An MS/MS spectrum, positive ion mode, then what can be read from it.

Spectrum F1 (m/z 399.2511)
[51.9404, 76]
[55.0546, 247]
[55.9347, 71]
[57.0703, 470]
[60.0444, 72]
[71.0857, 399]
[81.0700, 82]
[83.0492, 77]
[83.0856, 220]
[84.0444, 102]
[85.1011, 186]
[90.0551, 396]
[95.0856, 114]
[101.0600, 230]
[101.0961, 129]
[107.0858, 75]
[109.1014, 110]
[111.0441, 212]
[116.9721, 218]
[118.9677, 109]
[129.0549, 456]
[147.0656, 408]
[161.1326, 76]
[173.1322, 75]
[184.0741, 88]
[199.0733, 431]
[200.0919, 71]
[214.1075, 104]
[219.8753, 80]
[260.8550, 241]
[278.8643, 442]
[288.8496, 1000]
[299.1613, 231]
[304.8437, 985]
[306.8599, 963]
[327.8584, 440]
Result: By mass alone: 173.1322 C13H17+, 161.1326 C12H17+, 147.0656 C6H11O4+, 129.0549 C6H9O3+, 111.0441 C6H7O2+, 109.1014 C8H13+, 107.0858 C8H11+, 101.0961 C6H13O+, 101.0600 C5H9O2+, 95.0856 C7H11+, 90.0551 C3H8NO2+, 85.1011 C6H13+, 84.0444 C4H6NO+, 83.0856 C6H11+, 83.0492 C5H7O+, 81.0700 C6H9+, 71.0857 C5H11+, 60.0444 C2H6NO+, 57.0703 C4H9+, 55.0546 C4H7+. No formula scored well. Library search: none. Eluted at 13 s.

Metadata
Sample origin: Alternaria
Acquired on: Q Exactive
Run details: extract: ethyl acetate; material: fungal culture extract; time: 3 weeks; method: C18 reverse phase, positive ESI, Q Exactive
Dataset: Chemical and Genetic Fungal Diversity
MassIVE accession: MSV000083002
